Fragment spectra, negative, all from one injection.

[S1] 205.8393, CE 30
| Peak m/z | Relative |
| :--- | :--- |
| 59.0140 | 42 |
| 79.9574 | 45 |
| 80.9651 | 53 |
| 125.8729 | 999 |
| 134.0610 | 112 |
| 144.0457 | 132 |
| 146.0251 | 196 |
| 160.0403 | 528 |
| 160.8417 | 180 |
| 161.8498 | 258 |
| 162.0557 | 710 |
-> Likely inorganic or metal-containing ion. A better scan would help confirm this. The spectrum may be mixed. Retention 178 s.

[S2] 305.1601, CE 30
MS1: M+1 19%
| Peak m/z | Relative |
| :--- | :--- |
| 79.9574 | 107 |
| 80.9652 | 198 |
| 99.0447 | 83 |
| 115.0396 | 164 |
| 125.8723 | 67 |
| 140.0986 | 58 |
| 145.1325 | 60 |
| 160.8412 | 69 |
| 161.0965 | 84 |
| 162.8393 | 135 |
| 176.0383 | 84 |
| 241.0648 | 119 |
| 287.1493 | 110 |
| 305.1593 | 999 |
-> Tentative composition C14H25O7-. A better scan would help confirm this. Retention 178 s.

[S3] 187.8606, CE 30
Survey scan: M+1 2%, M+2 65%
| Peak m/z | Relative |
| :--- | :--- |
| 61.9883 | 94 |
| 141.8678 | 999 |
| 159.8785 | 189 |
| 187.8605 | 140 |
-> Likely inorganic or metal-containing ion. Retention 178 s.

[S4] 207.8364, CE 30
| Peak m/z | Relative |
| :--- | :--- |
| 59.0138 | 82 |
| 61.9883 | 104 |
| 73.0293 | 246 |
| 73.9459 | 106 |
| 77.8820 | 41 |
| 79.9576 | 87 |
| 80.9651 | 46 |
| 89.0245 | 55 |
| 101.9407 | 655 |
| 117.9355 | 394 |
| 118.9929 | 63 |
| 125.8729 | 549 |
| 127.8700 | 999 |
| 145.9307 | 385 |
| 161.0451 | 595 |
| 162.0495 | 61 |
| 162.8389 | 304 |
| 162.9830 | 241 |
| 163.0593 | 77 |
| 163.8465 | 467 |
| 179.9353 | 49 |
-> Likely inorganic or metal-containing ion. The spectrum may be mixed. Retention 178 s.

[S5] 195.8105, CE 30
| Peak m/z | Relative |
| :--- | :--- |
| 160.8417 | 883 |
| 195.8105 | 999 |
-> Likely inorganic or metal-containing ion. Retention 178 s.

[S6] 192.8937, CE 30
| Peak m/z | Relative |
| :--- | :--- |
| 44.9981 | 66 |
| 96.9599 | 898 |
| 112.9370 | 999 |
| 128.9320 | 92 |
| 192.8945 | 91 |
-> Likely inorganic or metal-containing ion. Retention 178 s.

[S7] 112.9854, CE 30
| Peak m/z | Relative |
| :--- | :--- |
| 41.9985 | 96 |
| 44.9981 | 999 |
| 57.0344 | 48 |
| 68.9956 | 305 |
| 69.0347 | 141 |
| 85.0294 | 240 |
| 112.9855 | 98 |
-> C2F3O2-; most likely C2HF3O2 as [M-H]-. No structure assigned. The spectrum may be mixed. Retention 178 s.

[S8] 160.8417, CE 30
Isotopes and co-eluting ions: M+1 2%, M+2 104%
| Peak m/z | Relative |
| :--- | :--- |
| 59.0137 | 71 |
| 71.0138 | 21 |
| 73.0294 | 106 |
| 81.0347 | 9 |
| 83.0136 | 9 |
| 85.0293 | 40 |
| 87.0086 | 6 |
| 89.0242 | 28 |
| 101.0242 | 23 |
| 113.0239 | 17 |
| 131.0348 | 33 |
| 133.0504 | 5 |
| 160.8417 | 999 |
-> No confident formula. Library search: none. Retention 178 s.

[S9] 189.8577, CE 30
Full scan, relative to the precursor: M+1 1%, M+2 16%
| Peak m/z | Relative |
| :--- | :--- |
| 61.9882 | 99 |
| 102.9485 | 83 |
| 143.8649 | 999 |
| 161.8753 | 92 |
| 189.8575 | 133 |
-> Likely inorganic or metal-containing ion. A better scan would help confirm this. Retention 178 s.

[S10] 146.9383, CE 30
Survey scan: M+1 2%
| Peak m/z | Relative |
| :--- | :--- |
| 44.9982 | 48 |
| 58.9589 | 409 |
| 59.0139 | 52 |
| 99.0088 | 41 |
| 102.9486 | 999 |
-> Likely iron adduct ion: FeC2H3O4-. Retention 179 s.

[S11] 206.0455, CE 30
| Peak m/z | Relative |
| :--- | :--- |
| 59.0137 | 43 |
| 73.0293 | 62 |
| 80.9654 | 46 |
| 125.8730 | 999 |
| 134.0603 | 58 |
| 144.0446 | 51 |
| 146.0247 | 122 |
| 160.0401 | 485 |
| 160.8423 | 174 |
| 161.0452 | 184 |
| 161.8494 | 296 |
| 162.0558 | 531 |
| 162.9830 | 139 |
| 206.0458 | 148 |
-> Neutral losses: CO2 to 162.0558, CH2O2 to 160.0401. No confident formula. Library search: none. The spectrum may be mixed. Retention 179 s.

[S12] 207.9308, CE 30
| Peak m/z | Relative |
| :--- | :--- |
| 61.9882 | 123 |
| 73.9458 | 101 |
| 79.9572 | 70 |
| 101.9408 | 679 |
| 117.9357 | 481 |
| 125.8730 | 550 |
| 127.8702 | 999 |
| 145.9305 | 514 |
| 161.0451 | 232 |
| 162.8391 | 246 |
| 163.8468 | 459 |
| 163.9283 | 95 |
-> Likely inorganic or metal-containing ion. The spectrum may be mixed. Retention 179 s.

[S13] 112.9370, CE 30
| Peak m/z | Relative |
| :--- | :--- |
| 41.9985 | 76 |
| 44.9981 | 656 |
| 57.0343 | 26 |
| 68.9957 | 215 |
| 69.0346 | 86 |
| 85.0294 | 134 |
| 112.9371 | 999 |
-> No confident formula. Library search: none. The spectrum may be mixed. Retention 179 s.

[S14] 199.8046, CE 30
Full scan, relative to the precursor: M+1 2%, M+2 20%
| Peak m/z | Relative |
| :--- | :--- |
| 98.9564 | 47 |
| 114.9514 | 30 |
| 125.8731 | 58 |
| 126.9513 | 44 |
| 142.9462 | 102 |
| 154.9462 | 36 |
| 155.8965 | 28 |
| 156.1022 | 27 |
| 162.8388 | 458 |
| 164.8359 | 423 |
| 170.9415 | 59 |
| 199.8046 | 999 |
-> Likely inorganic or metal-containing ion. Retention 179 s.

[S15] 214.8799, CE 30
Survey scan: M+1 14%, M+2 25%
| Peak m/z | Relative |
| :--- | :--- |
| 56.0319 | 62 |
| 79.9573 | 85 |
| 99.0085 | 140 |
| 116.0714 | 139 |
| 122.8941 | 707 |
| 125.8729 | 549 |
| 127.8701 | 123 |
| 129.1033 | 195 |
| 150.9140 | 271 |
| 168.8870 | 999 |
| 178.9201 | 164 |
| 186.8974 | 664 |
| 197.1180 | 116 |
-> Likely inorganic or metal-containing ion. Retention 180 s.

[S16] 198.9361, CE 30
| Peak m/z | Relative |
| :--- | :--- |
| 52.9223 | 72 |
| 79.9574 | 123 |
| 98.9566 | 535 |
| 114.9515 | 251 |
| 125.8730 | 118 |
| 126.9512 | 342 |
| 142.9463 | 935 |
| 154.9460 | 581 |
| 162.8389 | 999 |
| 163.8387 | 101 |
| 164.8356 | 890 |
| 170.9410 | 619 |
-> Likely inorganic or metal-containing ion. Retention 180 s.

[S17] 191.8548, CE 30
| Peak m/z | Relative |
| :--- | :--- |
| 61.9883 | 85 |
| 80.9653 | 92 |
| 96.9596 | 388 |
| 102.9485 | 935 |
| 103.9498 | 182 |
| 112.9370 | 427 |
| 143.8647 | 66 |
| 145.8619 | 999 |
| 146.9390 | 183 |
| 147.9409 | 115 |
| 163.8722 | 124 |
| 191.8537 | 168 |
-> Likely inorganic or metal-containing ion. Retention 180 s.

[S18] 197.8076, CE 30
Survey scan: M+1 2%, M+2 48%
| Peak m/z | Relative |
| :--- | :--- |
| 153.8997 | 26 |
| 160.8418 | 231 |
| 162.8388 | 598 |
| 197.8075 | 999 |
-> Likely inorganic or metal-containing ion. Retention 181 s.

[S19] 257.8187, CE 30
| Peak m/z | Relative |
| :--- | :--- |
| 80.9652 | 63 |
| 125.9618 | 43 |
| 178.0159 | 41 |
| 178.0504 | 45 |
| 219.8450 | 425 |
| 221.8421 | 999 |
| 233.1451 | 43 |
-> Likely inorganic or metal-containing ion. A better scan would help confirm this. Retention 181 s.

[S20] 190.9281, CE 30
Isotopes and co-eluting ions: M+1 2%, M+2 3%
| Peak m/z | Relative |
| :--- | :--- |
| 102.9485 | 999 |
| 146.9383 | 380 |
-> Likely inorganic or metal-containing ion. Retention 181 s.

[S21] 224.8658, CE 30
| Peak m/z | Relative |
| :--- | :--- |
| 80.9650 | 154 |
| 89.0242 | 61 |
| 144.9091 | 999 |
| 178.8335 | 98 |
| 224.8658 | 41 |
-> Likely inorganic or metal-containing ion. Retention 181 s.

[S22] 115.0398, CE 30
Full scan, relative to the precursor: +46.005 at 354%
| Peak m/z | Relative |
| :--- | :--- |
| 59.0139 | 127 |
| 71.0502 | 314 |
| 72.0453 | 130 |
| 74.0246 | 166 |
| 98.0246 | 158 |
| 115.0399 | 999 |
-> Composition C5H7O3-; not identified further. A better scan would help confirm this. Retention 181 s.

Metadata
Organism: Mus musculus
MS platform: Thermo Orbitrap Exploris 120
Preparation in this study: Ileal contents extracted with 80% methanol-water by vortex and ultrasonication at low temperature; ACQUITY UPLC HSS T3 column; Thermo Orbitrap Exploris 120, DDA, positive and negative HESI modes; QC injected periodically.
Run details: dose: 12 mg/kg; treatment: sodium fluoride (gavage); material: ileal contents; extract: 80% methanol-water; time: 8 weeks; strain: C57BL/6J
Study: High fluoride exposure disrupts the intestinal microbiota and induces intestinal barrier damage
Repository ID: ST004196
